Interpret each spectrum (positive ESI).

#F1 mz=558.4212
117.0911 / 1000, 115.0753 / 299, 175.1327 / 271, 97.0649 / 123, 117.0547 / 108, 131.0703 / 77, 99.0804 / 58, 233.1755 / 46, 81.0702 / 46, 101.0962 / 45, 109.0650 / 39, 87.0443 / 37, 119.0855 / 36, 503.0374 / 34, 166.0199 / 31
[M+NH4]+ of C27H56O10; best candidate, uncertain: PPG (9), CC(O)COC(C)COC(C)COC(C)COC(C)COC(C)COC(C)COC(C)COC(C)CO. Estimated probability 0.65. Observed at 8.5 min.
Peaks: 233.1755 C12H25O4+; 175.1327 C9H19O3+; 131.0703 C6H11O3+; 117.0911 C6H13O2+; 117.0547 C5H9O3+; 115.0753 C6H11O2+; 101.0962 C6H13O+; 99.0804 C6H11O+; 97.0649 C6H9O+; 81.0702 C6H9+
Structure candidates for C27H56O10 [M+NH4]+, most likely first: PPG (9), CC(O)COC(C)COC(C)COC(C)COC(C)COC(C)COC(C)COC(C)COC(C)CO 0.65; none of these 0.35

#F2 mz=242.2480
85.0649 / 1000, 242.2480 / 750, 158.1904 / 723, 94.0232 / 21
C15H32NO+; most likely C15H31NO as [M+H]+. No structure assigned. Estimated probability 0.83. Observed at 6.8 min.
Peaks: 242.2480 C15H32NO+ (precursor); 158.1904 C10H24N+ (loss of C5H8O); 85.0649 C5H9O+ (loss of C10H23N)

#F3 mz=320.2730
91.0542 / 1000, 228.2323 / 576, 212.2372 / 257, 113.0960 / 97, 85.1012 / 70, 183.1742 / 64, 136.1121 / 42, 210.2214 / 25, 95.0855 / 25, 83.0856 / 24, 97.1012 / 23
By mass alone: 113.0960 C7H13O+, 91.0542 C7H7+, 85.1012 C6H13+. Possible markers: 91.0542 (benzyl or tropylium). Formula: undetermined. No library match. Observed at 8.4 min.

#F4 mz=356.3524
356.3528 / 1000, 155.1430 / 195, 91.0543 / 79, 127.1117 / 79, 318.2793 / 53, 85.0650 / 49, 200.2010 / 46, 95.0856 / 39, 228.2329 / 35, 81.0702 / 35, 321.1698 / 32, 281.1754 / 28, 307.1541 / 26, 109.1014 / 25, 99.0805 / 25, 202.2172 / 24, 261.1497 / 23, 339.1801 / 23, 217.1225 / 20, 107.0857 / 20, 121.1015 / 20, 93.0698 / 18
Best ion formula, uncertain: C22H46NO2+. Estimated probability 0.86. Observed at 8.1 min.
Peaks: 356.3528 C22H46NO2+ (precursor); 228.2329 C14H30NO+ (loss of C8H16O); 202.2172 C12H28NO+ (loss of C10H18O); 200.2010 C12H26NO+ (loss of C10H20O); 155.1430 C10H19O+; 127.1117 C8H15O+; 121.1015 C9H13+; 109.1014 C8H13+; 107.0857 C8H11+; 99.0805 C6H11O+; 95.0856 C7H11+; 93.0698 C7H9+; 91.0543 C7H7+; 85.0650 C5H9O+; 81.0702 C6H9+

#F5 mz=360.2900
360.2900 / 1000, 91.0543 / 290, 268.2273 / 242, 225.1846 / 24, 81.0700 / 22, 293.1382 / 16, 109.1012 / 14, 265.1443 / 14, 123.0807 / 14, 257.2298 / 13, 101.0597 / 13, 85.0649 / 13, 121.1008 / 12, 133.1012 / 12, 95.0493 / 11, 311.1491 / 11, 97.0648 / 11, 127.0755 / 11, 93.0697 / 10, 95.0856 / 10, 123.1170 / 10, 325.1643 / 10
C23H38NO2+; most likely C23H38NO2 as [M]+. No structure assigned. Estimated probability 0.75. Observed at 7.4 min.
Peaks: 360.2900 C23H38NO2+ (precursor); 268.2273 C16H30NO2+ (loss of C7H8); 225.1846 C14H25O2+ (loss of C9H13N); 133.1012 C10H13+; 123.0807 C8H11O+; 121.1008 C9H13+; 109.1012 C8H13+; 101.0597 C5H9O2+; 91.0543 C7H7+; 85.0649 C5H9O+; 81.0700 C6H9+

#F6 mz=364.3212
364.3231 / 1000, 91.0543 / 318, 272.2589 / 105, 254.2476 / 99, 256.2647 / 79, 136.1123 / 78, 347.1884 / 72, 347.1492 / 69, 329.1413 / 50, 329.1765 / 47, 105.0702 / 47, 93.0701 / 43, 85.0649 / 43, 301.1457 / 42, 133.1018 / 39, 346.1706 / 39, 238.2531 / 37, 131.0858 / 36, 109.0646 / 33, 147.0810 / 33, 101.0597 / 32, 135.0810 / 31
C23H42NO2+; most likely C23H42NO2 as [M]+. No structure assigned. Estimated probability 0.81. Observed at 6.9 min.
Peaks: 364.3231 C23H42NO2+ (precursor); 272.2589 C16H34NO2+ (loss of C7H8); 254.2476 C16H32NO+ (loss of C7H10O); 238.2531 C16H32N+ (loss of C7H10O2); 147.0810 C10H11O+; 136.1123 C9H14N+; 135.0810 C9H11O+; 133.1018 C10H13+; 131.0858 C10H11+; 109.0646 C7H9O+; 105.0702 C8H9+; 101.0597 C5H9O2+; 93.0701 C7H9+; 91.0543 C7H7+; 85.0649 C5H9O+

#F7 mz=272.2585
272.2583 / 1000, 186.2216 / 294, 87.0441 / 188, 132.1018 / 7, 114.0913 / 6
[M]+ of C16H34NO2; probably 3-carboxypropyl-decyl-dimethylazanium, CCCCCCCCCC[N+](C)(C)CCCC(=O)O or a near isomer. Estimated probability 0.76. Observed at 7.9 min.
Peaks: 272.2583 C16H34NO2+ (precursor); 186.2216 C12H28N+ (loss of C4H6O2); 87.0441 C4H7O2+ (loss of C12H27N)
Structure candidates for C16H34NO2 [M]+, most likely first: 3-carboxypropyl-decyl-dimethylazanium, CCCCCCCCCC[N+](C)(C)CCCC(=O)O 0.76; none of these 0.24

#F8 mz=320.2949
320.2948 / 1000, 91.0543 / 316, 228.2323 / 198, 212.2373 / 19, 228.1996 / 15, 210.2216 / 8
C21H38NO+; most likely C21H38NO as [M]+. No structure assigned. Estimated probability 0.92. Observed at 7.9 min.
Peaks: 320.2948 C21H38NO+ (precursor); 228.2323 C14H30NO+ (loss of C7H8); 212.2373 C14H30N+ (loss of C7H8O); 91.0543 C7H7+
Structure candidates for C21H38NO [M]+, most likely first: benzyl-(12-hydroxydodecyl)-dimethylazanium, C[N+](C)(CCCCCCCCCCCCO)Cc1ccccc1 0.30; benzyl-(2-hydroxydodecyl)-dimethylazanium, CCCCCCCCCCC(O)C[N+](C)(C)Cc1ccccc1 0.12; benzyl-(11-hydroxydodecyl)-dimethylazanium, CC(O)CCCCCCCCCC[N+](C)(C)Cc1ccccc1 0.10; none of these 0.48

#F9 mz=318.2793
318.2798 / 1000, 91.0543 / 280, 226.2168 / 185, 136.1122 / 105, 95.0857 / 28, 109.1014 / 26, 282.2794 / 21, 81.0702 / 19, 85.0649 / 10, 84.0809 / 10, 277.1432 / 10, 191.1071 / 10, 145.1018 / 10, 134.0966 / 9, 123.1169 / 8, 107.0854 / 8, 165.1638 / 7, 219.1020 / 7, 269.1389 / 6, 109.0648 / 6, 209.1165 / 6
C21H36NO+; most likely C21H36NO as [M]+. No structure assigned. A better scan would help confirm this. Estimated probability 0.74. Observed at 7.8 min.
Peaks: 318.2798 C21H36NO+ (precursor); 226.2168 C14H28NO+ (loss of C7H8); 136.1122 C9H14N+ (loss of C12H22O); 109.1014 C8H13+; 95.0857 C7H11+; 91.0543 C7H7+; 81.0702 C6H9+
Structure candidates for C21H36NO [M]+, most likely first: CC(=O)CCCCCCCCCC[N+](C)(C)Cc1ccccc1 (in silico) 0.17; none of these 0.83

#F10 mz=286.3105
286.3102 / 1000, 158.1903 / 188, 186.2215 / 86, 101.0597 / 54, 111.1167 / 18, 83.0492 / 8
C18H40NO+; most likely C18H40NO as [M]+. No structure assigned. Estimated probability 0.79. Observed at 8.2 min.
Peaks: 286.3102 C18H40NO+ (precursor); 186.2215 C12H28N+ (loss of C6H12O); 158.1903 C10H24N+ (loss of C8H16O); 111.1167 C8H15+ (loss of C10H25NO)
Structure candidates for C18H40NO [M]+, most likely first: CCCCCCCC[N+](C)(C)CCCCCCCCO (in silico) 0.16; none of these 0.84

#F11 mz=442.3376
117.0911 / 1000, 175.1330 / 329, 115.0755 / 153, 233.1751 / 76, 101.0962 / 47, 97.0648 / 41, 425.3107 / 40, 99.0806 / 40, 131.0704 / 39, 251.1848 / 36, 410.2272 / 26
[M+NH4]+ of C21H44O8; best candidate, uncertain: PPG (7), CC(O)COC(C)COC(C)COC(C)COC(C)COC(C)COC(C)CO. Estimated probability 0.67. Observed at 7.0 min.
Peaks: 425.3107 C21H45O8+ (loss of NH3); 233.1751 C12H25O4+; 175.1330 C9H19O3+; 117.0911 C6H13O2+; 115.0755 C6H11O2+; 101.0962 C6H13O+; 97.0648 C6H9O+
Structure candidates for C21H44O8 [M+NH4]+, most likely first: PPG (7), CC(O)COC(C)COC(C)COC(C)COC(C)COC(C)COC(C)CO 0.67; CC(O)COCC(C)OCC(C)OCC(C)OCC(C)OCC(C)OCC(C)O 0.04; none of these 0.29

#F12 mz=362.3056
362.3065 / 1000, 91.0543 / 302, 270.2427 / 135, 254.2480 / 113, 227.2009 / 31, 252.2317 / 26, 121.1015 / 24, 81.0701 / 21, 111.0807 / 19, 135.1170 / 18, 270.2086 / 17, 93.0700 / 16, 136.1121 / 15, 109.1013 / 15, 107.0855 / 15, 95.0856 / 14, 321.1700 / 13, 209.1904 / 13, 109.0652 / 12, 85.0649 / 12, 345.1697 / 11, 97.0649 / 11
C23H40NO2+; most likely C23H40NO2 as [M]+. No structure assigned. Estimated probability 0.84. Observed at 7.2 min.
Peaks: 362.3065 C23H40NO2+ (precursor); 270.2427 C16H32NO2+ (loss of C7H8); 254.2480 C16H32NO+ (loss of C7H8O); 252.2317 C16H30NO+ (loss of C7H10O); 227.2009 C14H27O2+ (loss of C9H13N); 209.1904 C14H25O+ (loss of C9H15NO); 136.1121 C9H14N+; 135.1170 C10H15+; 121.1015 C9H13+; 111.0807 C7H11O+; 109.1013 C8H13+; 109.0652 C7H9O+; 107.0855 C8H11+; 95.0856 C7H11+; 93.0700 C7H9+; 91.0543 C7H7+; 81.0701 C6H9+

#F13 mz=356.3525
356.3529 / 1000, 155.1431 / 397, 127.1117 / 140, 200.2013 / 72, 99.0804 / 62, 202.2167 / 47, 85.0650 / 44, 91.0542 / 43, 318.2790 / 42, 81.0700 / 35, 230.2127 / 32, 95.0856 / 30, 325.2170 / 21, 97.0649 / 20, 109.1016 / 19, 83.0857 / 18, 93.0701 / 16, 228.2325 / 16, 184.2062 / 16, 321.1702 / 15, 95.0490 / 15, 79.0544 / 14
Best ion formula, uncertain: C22H46NO2+. Estimated probability 0.82. Observed at 8.5 min.
Peaks: 356.3529 C22H46NO2+ (precursor); 228.2325 C14H30NO+ (loss of C8H16O); 202.2167 C12H28NO+ (loss of C10H18O); 200.2013 C12H26NO+ (loss of C10H20O); 155.1431 C10H19O+; 127.1117 C8H15O+; 109.1016 C8H13+; 99.0804 C6H11O+; 97.0649 C6H9O+; 95.0856 C7H11+; 93.0701 C7H9+; 91.0542 C7H7+; 85.0650 C5H9O+; 83.0857 C6H11+; 81.0700 C6H9+

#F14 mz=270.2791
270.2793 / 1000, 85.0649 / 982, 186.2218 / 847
C17H36NO+; most likely C17H35NO as [M+H]+. No structure assigned. Estimated probability 0.83. Observed at 8.6 min.
Peaks: 270.2793 C17H36NO+ (precursor); 186.2218 C12H28N+ (loss of C5H8O); 85.0649 C5H9O+ (loss of C12H27N)

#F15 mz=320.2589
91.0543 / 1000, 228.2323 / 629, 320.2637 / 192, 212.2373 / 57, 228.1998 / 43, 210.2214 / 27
C20H34NO2+; most likely C20H34NO2 as [M]+. No structure assigned. Estimated probability 0.73. Observed at 7.9 min.
Peaks: 228.2323 C14H30NO+ (loss of C6H4O); 212.2373 C14H30N+ (loss of C6H4O2); 91.0543 C7H7+
Structure candidates for C20H34NO2 [M]+, most likely first: C[N+](C)(CCCCCCCCCCC(=O)O)Cc1ccccc1 (in silico) 0.20; none of these 0.80

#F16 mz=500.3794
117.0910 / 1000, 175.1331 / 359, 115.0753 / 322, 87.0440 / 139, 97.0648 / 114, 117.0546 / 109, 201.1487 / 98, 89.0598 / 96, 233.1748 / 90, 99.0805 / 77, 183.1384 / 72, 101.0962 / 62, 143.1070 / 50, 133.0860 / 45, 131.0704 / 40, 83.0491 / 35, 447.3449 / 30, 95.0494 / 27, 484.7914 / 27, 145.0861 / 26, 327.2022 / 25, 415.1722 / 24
Likely PPG (8), CC(O)COC(C)COC(C)COC(C)COC(C)COC(C)COC(C)COC(C)CO (C24H50O9, [M+NH4]+). Class: Organooxygen compounds. Estimated probability 0.73. Observed at 7.8 min.
Peaks: 233.1748 C12H25O4+; 201.1487 C11H21O3+; 183.1384 C11H19O2+; 175.1331 C9H19O3+; 143.1070 C8H15O2+; 133.0860 C6H13O3+; 131.0704 C6H11O3+; 117.0910 C6H13O2+; 117.0546 C5H9O3+; 115.0753 C6H11O2+; 101.0962 C6H13O+; 99.0805 C6H11O+; 97.0648 C6H9O+; 89.0598 C4H9O2+ (piece *COC(C)CO); 87.0440 C4H7O2+
Structure candidates for C24H50O9 [M+NH4]+, most likely first: PPG (8), CC(O)COC(C)COC(C)COC(C)COC(C)COC(C)COC(C)COC(C)CO 0.73; OCCCOCCCOCCCOCCCOCCCOCCCOCCCOCCCO 0.05; CC(O)COC(C)COC(C)COC(C)COCC(C)OCC(C)OCC(C)OCC(C)O 0.04; none of these 0.18

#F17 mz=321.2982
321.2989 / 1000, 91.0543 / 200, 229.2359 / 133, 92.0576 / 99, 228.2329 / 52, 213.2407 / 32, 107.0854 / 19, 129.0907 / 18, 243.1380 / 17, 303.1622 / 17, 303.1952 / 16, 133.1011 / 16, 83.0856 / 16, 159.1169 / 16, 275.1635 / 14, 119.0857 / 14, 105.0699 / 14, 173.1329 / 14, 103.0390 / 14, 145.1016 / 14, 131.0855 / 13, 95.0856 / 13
By mass alone: 119.0857 C9H11+, 107.0854 C8H11+, 105.0699 C8H9+, 103.0390 C4H7O3+, 95.0856 C7H11+, 91.0543 C7H7+, 83.0856 C6H11+. Possible markers: 91.0543 (benzyl or tropylium). Formula: undetermined. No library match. Observed at 8.2 min.

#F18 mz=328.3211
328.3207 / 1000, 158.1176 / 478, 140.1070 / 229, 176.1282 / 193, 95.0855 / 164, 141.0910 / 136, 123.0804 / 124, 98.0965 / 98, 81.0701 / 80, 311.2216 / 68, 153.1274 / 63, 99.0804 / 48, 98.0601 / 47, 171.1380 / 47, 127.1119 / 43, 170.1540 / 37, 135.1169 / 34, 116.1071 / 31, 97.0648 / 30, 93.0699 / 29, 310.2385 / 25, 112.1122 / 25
C20H42NO2+; most likely C20H42NO2 as [M]+. No structure assigned. Estimated probability 0.76. Observed at 8.1 min.
Peaks: 328.3207 C20H42NO2+ (precursor); 171.1380 C10H19O2+ (loss of C10H23N); 170.1540 C10H20NO+ (loss of C10H22O); 158.1176 C8H16NO2+ (loss of C12H26); 153.1274 C10H17O+ (loss of C10H25NO); 141.0910 C8H13O2+ (loss of C12H29N); 140.1070 C8H14NO+ (loss of C12H28O); 135.1169 C10H15+ (loss of C10H27NO2); 127.1119 C8H15O+; 123.0804 C8H11O+; 116.1071 C6H14NO+; 112.1122 C7H14N+; 99.0804 C6H11O+; 98.0965 C6H12N+; 98.0601 C5H8NO+; 97.0648 C6H9O+; 95.0855 C7H11+; 93.0699 C7H9+; 81.0701 C6H9+
Structure candidates for C20H42NO2 [M]+, most likely first: CCCCCCCC[N+](C)(C)CCCCCCCCCC(=O)O (in silico) 0.17; none of these 0.83

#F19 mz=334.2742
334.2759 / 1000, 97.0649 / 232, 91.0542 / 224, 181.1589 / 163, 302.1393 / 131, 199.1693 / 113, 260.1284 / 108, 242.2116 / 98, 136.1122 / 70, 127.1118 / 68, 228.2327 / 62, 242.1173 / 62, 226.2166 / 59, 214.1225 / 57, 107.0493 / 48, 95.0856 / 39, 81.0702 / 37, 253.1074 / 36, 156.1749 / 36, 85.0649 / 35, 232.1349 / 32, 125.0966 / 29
C21H36NO2+; most likely C21H36NO2 as [M]+. No structure assigned. Estimated probability 0.83. Observed at 7.2 min.
Peaks: 334.2759 C21H36NO2+ (precursor); 242.2116 C14H28NO2+ (loss of C7H8); 228.2327 C14H30NO+ (loss of C7H6O); 226.2166 C14H28NO+ (loss of C7H8O); 199.1693 C12H23O2+ (loss of C9H13N); 181.1589 C12H21O+ (loss of C9H15NO); 156.1749 C10H22N+ (loss of C11H14O2); 136.1122 C9H14N+ (loss of C12H22O2); 127.1118 C8H15O+; 125.0966 C8H13O+; 107.0493 C7H7O+; 97.0649 C6H9O+; 95.0856 C7H11+; 91.0542 C7H7+; 85.0649 C5H9O+; 81.0702 C6H9+

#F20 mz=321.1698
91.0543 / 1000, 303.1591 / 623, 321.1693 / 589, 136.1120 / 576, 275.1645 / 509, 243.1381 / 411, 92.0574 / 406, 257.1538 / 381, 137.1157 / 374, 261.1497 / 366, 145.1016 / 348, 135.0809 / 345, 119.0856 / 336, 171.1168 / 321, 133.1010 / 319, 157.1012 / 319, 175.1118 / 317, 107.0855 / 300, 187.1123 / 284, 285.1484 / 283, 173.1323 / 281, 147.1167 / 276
C18H25O5+; most likely C18H24O5 as [M+H]+. No structure assigned. Estimated probability 0.87. Observed at 7.5 min.
Peaks: 321.1693 C18H25O5+ (precursor); 303.1591 C18H23O4+ (loss of H2O); 285.1484 C18H21O3+ (loss of 2 H2O); 275.1645 C17H23O3+ (loss of CH2O2); 257.1538 C17H21O2+ (loss of CH2O2 + H2O); 243.1381 C16H19O2+ (loss of C2H6O3); 187.1123 C13H15O+ (loss of C5H10O4); 175.1118 C12H15O+ (loss of C6H10O4); 173.1323 C13H17+ (loss of C5H8O5); 171.1168 C13H15+ (loss of C5H10O5); 157.1012 C12H13+ (loss of C6H12O5); 147.1167 C11H15+ (loss of C7H10O5); 145.1016 C11H13+ (loss of C7H12O5); 135.0809 C9H11O+ (loss of C9H14O4); 133.1010 C10H13+ (loss of C8H12O5); 119.0856 C9H11+; 107.0855 C8H11+; 91.0543 C7H7+

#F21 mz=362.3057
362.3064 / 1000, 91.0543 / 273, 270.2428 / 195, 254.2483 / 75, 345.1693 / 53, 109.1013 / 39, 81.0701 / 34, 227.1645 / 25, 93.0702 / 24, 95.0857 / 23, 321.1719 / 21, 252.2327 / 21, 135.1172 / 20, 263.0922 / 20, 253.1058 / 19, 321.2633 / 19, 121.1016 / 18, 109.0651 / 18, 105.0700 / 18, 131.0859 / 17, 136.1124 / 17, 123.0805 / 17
C23H40NO2+; most likely C23H40NO2 as [M]+. No structure assigned. Class: Benzene and substituted derivatives. Estimated probability 0.80. Observed at 6.8 min.
Peaks: 362.3064 C23H40NO2+ (precursor); 270.2428 C16H32NO2+ (loss of C7H8); 254.2483 C16H32NO+ (loss of C7H8O); 252.2327 C16H30NO+ (loss of C7H10O); 136.1124 C9H14N+; 135.1172 C10H15+; 131.0859 C10H11+; 123.0805 C8H11O+; 121.1016 C9H13+; 109.1013 C8H13+; 109.0651 C7H9O+; 105.0700 C8H9+; 95.0857 C7H11+; 93.0702 C7H9+; 91.0543 C7H7+; 81.0701 C6H9+

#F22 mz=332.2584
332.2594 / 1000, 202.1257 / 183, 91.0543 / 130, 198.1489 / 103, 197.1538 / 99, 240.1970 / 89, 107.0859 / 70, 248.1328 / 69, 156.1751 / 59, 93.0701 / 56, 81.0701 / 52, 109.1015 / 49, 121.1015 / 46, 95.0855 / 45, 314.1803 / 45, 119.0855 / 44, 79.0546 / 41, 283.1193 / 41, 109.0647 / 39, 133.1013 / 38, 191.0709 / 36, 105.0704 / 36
Best ion formula, uncertain: C21H34NO2+. Estimated probability 0.57. Observed at 7.7 min.
Peaks: 332.2594 C21H34NO2+ (precursor); 198.1489 C11H20NO2+ (loss of C10H14); 197.1538 C12H21O2+ (loss of C9H13N); 156.1751 C10H22N+ (loss of C11H12O2); 133.1013 C10H13+ (loss of C11H21NO2); 121.1015 C9H13+; 119.0855 C9H11+; 109.1015 C8H13+; 109.0647 C7H9O+; 107.0859 C8H11+; 105.0704 C8H9+; 95.0855 C7H11+; 93.0701 C7H9+; 91.0543 C7H7+; 81.0701 C6H9+; 79.0546 C6H7+

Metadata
Source given for the study: environmental samples
MS platform: Q Exactive
Preparation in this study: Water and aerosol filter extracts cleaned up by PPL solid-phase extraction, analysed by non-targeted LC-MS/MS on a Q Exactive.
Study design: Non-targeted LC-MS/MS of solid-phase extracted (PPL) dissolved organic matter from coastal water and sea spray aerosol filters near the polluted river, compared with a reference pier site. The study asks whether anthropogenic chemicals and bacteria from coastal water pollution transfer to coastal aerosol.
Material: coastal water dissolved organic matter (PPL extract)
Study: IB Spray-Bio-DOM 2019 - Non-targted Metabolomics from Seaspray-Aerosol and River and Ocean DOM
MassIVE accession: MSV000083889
